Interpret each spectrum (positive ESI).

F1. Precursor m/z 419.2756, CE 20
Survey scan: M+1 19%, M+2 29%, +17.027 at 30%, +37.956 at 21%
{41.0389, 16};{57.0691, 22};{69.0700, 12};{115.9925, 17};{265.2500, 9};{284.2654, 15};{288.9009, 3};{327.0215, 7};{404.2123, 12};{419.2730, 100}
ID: Low-mass fragments fit 69.0700 C5H9+, 57.0691 C4H9+, 41.0389 C3H5+. tR 867 s.

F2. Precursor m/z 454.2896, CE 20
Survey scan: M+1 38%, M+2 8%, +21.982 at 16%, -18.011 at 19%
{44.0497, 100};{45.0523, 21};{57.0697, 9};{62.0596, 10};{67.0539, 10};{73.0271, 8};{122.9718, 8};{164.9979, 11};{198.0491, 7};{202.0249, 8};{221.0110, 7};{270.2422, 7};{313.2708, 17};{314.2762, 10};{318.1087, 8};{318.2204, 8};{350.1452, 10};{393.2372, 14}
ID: A weak lead: LPE 16:0, C21H44NO7P, [M+H]+. This scan alone may not settle the call. tR 863 s.
Peak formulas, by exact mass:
44.0497 = C2H6N+
57.0697 = C4H9+
62.0596 = C2H8NO+
67.0539 = C5H7+
202.0249 = C7H9NO4P+
270.2422 = C16H32NO2+
393.2372 = C19H38O6P+ (loss of C2H7NO)

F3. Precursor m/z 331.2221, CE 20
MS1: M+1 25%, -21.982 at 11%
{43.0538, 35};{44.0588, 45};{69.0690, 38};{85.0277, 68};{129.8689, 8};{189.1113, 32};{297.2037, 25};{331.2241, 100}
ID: Low-mass fragments fit 85.0277 C4H5O2+, 69.0690 C5H9+, 43.0538 C3H7+. tR 864 s.

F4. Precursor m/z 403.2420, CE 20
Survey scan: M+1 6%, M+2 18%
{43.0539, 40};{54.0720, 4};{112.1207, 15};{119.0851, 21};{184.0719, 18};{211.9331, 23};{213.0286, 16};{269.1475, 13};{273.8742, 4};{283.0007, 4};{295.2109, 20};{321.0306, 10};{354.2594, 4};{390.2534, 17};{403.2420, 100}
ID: Low-mass fragments fit 119.0851 C9H11+, 43.0539 C3H7+. tR 863 s.

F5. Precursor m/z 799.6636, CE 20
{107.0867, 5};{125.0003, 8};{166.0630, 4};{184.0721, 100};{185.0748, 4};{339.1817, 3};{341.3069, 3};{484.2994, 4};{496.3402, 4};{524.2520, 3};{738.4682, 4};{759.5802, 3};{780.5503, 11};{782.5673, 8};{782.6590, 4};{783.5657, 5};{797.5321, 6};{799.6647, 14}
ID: Probably SM 41:2;O2, C46H91N2O6P, as [M+H]+. This scan alone may not settle the call. The spectrum may be mixed. tR 862 s.
Peak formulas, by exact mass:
166.0630 = C5H13NO3P+
184.0721 = C5H15NO4P+
799.6647 = C46H92N2O6P+ (precursor)

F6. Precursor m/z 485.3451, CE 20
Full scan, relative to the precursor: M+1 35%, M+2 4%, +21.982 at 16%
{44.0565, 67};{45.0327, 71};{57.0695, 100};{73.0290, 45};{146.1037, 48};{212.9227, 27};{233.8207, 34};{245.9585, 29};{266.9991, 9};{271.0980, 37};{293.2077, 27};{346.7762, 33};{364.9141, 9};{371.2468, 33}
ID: Low-mass fragments fit 57.0695 C4H9+, 45.0327 C2H5O+. tR 861 s.

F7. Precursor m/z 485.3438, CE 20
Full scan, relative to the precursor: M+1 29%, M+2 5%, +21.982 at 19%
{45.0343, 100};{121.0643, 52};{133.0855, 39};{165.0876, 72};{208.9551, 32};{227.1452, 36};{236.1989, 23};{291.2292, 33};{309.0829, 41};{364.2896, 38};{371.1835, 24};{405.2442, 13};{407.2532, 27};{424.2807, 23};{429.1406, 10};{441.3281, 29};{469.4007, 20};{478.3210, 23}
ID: Low-mass fragments fit 133.0855 C6H13O3+, 121.0643 C8H9O+. tR 863 s.

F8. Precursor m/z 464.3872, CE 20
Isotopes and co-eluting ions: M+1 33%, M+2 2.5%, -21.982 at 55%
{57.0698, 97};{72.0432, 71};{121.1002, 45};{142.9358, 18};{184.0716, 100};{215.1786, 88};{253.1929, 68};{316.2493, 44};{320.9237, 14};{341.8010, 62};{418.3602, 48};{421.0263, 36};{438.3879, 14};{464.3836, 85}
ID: Low-mass fragments fit 121.1002 C9H13+, 57.0698 C4H9+. tR 860 s.

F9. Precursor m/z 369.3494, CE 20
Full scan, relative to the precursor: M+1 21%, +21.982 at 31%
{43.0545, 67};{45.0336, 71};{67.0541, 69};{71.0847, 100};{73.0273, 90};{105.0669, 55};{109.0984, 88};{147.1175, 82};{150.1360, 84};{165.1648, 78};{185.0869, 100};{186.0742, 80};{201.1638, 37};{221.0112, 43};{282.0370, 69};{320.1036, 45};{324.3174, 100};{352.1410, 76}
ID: Low-mass fragments fit 71.0847 C5H11+, 67.0541 C5H7+, 45.0336 C2H5O+, 43.0545 C3H7+. tR 868 s.

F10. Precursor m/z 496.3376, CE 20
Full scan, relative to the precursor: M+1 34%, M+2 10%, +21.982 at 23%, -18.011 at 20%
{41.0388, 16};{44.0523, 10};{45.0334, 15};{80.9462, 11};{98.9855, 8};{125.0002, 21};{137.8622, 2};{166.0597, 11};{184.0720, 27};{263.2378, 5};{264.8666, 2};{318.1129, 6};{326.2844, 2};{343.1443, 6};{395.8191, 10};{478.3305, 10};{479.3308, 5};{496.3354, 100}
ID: Ion formula probably C24H51NO7P+. tR 868 s.
Peak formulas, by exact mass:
41.0388 = C3H5+
45.0334 = C2H5O+
125.0002 = C2H6O4P+
184.0720 = C5H15NO4P+
496.3354 = C24H51NO7P+ (precursor)

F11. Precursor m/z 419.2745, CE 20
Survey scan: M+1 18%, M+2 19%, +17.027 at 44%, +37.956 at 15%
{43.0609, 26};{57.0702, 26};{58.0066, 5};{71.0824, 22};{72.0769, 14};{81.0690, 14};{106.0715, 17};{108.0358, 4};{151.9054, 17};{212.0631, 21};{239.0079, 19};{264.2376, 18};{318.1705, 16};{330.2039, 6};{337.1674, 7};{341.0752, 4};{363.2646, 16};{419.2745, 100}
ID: Low-mass fragments fit 81.0690 C6H9+, 57.0702 C4H9+. tR 869 s.

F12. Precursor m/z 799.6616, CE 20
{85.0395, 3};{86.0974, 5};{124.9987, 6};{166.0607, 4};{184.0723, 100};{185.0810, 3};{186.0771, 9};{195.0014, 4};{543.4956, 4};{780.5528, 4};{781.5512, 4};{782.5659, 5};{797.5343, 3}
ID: Probably SM 41:2;O2, C46H91N2O6P, as [M+H]+. The spectrum may be mixed. tR 870 s.
Peak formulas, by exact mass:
124.9987 = C2H6O4P+
184.0723 = C5H15NO4P+

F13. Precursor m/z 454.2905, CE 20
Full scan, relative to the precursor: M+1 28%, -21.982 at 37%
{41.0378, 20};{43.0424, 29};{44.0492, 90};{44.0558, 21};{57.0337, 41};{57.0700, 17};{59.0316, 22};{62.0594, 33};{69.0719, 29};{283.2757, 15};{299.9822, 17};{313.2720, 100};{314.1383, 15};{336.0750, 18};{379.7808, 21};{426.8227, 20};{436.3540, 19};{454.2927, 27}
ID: Ion formula probably C21H45NO7P+. Likely class: Glycerophospholipids. tR 863 s.
Peak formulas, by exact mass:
41.0378 = C3H5+
44.0492 = C2H6N+
57.0337 = C3H5O+
57.0700 = C4H9+
62.0594 = C2H8NO+
313.2720 = C19H37O3+
454.2927 = C21H45NO7P+ (precursor)

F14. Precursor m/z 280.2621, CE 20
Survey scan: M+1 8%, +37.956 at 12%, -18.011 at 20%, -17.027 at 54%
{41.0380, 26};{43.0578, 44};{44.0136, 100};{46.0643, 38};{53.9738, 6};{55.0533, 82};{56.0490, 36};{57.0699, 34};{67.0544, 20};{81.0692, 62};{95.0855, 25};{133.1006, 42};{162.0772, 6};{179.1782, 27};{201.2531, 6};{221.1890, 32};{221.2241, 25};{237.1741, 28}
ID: Ion formula probably C18H34NO+. tR 861 s.
Peak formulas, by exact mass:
41.0380 = C3H5+
44.0136 = CH2NO+
46.0643 = C2H8N+
55.0533 = C4H7+
56.0490 = C3H6N+
57.0699 = C4H9+
67.0544 = C5H7+
81.0692 = C6H9+
95.0855 = C7H11+
133.1006 = C10H13+
179.1782 = C13H23+
221.1890 = C15H25O+ (loss of C3H9N)

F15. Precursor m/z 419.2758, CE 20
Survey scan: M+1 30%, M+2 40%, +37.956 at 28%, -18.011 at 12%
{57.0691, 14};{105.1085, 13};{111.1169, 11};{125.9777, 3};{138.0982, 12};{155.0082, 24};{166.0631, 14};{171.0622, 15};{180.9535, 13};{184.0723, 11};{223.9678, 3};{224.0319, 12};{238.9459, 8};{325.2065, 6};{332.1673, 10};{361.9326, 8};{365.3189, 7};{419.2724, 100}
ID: Low-mass fragments fit 111.1169 C8H15+, 57.0691 C4H9+. tR 868 s.

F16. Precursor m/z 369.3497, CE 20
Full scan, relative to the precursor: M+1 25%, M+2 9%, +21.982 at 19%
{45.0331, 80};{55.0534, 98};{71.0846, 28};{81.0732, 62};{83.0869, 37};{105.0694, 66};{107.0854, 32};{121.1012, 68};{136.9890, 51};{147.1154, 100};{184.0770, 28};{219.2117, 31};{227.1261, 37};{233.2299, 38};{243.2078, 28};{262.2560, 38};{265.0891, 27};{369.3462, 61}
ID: Low-mass fragments fit 121.1012 C9H13+, 107.0854 C8H11+, 105.0694 C8H9+, 71.0846 C5H11+, 45.0331 C2H5O+. tR 869 s.

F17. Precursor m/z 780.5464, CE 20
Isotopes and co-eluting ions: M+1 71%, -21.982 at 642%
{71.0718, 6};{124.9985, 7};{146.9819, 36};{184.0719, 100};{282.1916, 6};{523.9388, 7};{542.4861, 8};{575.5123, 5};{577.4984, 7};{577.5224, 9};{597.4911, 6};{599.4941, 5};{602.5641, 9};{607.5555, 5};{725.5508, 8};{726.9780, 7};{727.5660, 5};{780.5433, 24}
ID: Ion formula C42H80NNaO8P+; adduct and structure open. This scan alone may not settle the call. tR 867 s.
Peak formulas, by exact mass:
146.9819 = C2H5NaO4P+
780.5433 = C42H80NNaO8P+ (precursor)

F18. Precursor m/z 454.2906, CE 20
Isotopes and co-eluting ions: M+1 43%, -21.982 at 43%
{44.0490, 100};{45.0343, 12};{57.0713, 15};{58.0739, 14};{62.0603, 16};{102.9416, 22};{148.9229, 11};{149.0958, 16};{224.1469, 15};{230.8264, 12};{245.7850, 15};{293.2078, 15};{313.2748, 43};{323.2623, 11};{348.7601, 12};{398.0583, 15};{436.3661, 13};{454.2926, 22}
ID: Ion formula probably C21H45NO7P+. This scan alone may not settle the call. tR 862 s.

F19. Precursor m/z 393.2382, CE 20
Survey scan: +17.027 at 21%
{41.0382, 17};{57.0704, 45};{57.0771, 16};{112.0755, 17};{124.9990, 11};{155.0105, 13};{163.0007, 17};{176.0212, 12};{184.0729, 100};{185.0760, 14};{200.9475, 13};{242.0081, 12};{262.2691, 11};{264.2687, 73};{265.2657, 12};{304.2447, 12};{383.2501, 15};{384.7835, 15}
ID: Low-mass fragments fit 112.0755 C6H10NO+, 41.0382 C3H5+. tR 862 s.

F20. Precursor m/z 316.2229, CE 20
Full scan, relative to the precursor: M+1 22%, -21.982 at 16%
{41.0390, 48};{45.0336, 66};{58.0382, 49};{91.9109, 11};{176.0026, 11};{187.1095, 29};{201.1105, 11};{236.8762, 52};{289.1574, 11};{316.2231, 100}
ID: Low-mass fragments fit 45.0336 C2H5O+, 41.0390 C3H5+. tR 869 s.

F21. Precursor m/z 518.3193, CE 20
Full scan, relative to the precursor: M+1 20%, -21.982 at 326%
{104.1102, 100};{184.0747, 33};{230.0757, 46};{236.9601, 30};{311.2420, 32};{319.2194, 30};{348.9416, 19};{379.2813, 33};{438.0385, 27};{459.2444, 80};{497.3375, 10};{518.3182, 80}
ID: Ion formula C24H50NNaO7P+; adduct and structure open. tR 869 s.

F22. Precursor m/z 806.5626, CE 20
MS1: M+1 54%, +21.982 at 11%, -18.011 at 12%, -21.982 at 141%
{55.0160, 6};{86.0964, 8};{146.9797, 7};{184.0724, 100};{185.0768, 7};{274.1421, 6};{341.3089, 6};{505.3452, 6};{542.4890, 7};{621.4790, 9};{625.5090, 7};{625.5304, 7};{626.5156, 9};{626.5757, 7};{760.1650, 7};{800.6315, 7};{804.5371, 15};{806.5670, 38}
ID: A weak lead: PC 38:6, C46H80NO8P, [M+H]+. This scan alone may not settle the call. tR 864 s.
Peak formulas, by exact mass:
86.0964 = C5H12N+
184.0724 = C5H15NO4P+
274.1421 = C16H20NO3+
806.5670 = C46H81NO8P+ (precursor)

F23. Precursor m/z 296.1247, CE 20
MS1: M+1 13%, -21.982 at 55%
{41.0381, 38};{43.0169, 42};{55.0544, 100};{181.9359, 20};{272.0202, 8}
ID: Low-mass fragments fit 55.0544 C4H7+, 41.0381 C3H5+. tR 868 s.

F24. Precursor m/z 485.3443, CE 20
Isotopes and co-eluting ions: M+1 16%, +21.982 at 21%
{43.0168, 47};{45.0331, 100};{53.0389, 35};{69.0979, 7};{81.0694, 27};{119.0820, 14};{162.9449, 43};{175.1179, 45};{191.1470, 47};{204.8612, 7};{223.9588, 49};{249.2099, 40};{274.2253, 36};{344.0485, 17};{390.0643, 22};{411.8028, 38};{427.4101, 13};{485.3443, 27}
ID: Low-mass fragments fit 81.0694 C6H9+, 53.0389 C4H5+, 45.0331 C2H5O+. tR 862 s.

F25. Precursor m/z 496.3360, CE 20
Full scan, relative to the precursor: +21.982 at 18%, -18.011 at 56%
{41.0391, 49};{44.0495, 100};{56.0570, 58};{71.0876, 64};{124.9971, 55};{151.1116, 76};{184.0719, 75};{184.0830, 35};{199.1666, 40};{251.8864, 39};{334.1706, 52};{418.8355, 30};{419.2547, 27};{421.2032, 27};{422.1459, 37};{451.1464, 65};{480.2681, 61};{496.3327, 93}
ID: Low-mass fragments fit 151.1116 C10H15O+, 44.0495 C2H6N+. tR 861 s.

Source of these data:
Organism: Homo sapiens
MS platform: Bruker TIMS tof MS
Preparation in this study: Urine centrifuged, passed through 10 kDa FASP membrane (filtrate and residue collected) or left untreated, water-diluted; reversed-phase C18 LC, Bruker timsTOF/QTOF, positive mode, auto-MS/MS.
Material: urine
Extract: FASP residue (concentrate)
Run details: chromatography: Reversed phase; Bruker Intensity Solo 1.8 C18-2 (2.1 × 100 mm 1.8 μm 90 Å)
Project: Evaluation of FASP protocol for a mass spectrometry based multiomics analysis of urine sample
Repository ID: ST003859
